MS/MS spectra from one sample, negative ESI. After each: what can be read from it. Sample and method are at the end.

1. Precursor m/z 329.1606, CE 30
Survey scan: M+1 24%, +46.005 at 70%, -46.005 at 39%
59.014 <1000> C2H3O2-
87.009 <434> C3H3O3-
143.072 <362> C7H11O3- (loss of C9H14O4)
258.902 <219>
329.161 <739> precursor
ID: Ion formula C16H25O7-; adduct and structure open. This scan alone may not settle the call. Estimated probability 0.93. RT = 17.7 min

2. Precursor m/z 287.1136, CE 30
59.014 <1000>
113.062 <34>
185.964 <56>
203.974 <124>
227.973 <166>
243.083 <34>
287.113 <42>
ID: Formula candidates: C10H20FO8-, score 0.72; C13H19O7-, score 0.28. The spectrum may be mixed. RT = 17.7 min

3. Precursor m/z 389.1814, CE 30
59.014 <1000> C2H3O2-
153.871 <24>
351.989 <20>
369.285 <24>
ID: Tentative composition C18H29O9-. Estimated probability 0.88. The spectrum may be mixed. RT = 17.7 min

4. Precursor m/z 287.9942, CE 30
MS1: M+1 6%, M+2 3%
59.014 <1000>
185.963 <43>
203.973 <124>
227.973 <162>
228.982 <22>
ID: Formula candidates: C8H8N3O5P2-, score 0.64; C6H11NO8PS-, score 0.34. If right, neutral C8H9N3O5P2, [M-H]-. Assuming C8H8N3O5P2-: fragment formulas: 227.973 C6H4N3O3P2-, 203.973 C4H4N3O3P2-, 59.014 C2H3O2-. Mass differences fit C2H4O2 to 227.973. RT = 17.7 min

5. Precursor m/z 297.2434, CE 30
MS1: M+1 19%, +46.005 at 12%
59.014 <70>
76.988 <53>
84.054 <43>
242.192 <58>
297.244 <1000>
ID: Tentative composition C18H33O3-. RT = 17.7 min

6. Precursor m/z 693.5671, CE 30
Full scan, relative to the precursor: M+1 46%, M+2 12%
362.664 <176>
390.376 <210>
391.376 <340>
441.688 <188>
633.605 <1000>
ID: Reads as inorganic or metal-containing ion. Estimated probability 0.65. RT = 17.7 min

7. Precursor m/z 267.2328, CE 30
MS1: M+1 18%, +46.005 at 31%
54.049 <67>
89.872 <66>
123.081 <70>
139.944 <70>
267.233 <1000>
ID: Tentative composition C17H31O2-. May be an in-source fragment. RT = 17.7 min

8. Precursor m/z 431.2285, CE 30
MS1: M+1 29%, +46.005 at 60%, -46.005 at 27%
54.018 <269>
59.014 <1000> C2H3O2-
68.092 <239>
174.859 <245>
ID: Ion formula C21H35O9-; adduct and structure open. This scan alone may not settle the call. Estimated probability 0.96. RT = 17.7 min

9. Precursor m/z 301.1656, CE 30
59.014 <1000> C2H3O2-
87.045 <263> C4H7O2-
113.096 <274>
213.114 <234> C11H17O4- (loss of C4H8O2)
301.165 <371> precursor
ID: Tentative composition C15H25O6-. Estimated probability 0.84. The spectrum may be mixed. RT = 17.7 min

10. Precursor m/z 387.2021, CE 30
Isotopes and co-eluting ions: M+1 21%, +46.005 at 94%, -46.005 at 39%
59.014 <1000> C2H3O2-
60.967 <233>
175.008 <217>
387.204 <402> precursor
ID: Tentative composition C19H31O8-. Estimated probability 0.85. RT = 17.7 min

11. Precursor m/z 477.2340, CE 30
59.014 <1000> C2H3O2-
61.988 <337>
339.841 <251>
361.016 <264>
ID: Tentative composition C22H37O11-. This scan alone may not settle the call. Estimated probability 0.84. The spectrum may be mixed. RT = 17.7 min

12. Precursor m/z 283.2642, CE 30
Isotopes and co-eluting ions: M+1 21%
59.014 <5> C2H3O2-
99.045 <6> C5H7O2- (loss of C13H28)
201.025 <6>
283.264 <1000> precursor
ID: Tentative composition C18H35O2-. May be an in-source fragment. Estimated probability 0.68. RT = 17.7 min

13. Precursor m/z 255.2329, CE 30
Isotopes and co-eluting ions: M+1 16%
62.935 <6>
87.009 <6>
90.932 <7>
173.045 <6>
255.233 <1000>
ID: Tentative composition C16H31O2-. May be an in-source fragment. RT = 17.7 min

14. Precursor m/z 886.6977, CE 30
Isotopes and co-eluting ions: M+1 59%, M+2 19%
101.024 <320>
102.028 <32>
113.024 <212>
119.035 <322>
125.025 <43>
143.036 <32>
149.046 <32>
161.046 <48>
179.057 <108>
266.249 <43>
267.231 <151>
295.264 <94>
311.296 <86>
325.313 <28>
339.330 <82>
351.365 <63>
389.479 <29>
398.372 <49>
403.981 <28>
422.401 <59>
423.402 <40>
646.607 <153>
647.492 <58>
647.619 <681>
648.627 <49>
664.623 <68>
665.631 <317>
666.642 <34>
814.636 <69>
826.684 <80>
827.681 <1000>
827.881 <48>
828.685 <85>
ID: Ion formula C50H96NO11-; adduct and structure open. RT = 17.7 min

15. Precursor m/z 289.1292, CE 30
59.014 <1000> C2H3O2-
60.017 <72>
73.985 <47>
113.061 <76> C6H9O2- (loss of C7H12O5)
170.052 <46>
186.963 <49>
219.981 <53>
228.973 <103>
232.750 <47>
289.130 <78> precursor
ID: Tentative composition C13H21O7-. This scan alone may not settle the call. Estimated probability 0.79. The spectrum may be mixed. RT = 17.7 min

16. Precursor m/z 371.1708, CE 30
57.035 <292> C3H5O-
59.014 <1000> C2H3O2-
133.012 <253>
177.838 <217>
ID: Tentative composition C18H27O8-. Estimated probability 0.85. The spectrum may be mixed. RT = 17.7 min

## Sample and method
Species: Caenorhabditis elegans
Acquired on: Thermo Orbitrap ID-X Tribrid
Sample: time: day 1 adult; medium: NGM plates with OP50, 51 mM NaCl; material: whole worms (day 1 adults); genotype: wild type; method: negative mode lipidomics, C18; sample source: C.Elegans tissue
Study: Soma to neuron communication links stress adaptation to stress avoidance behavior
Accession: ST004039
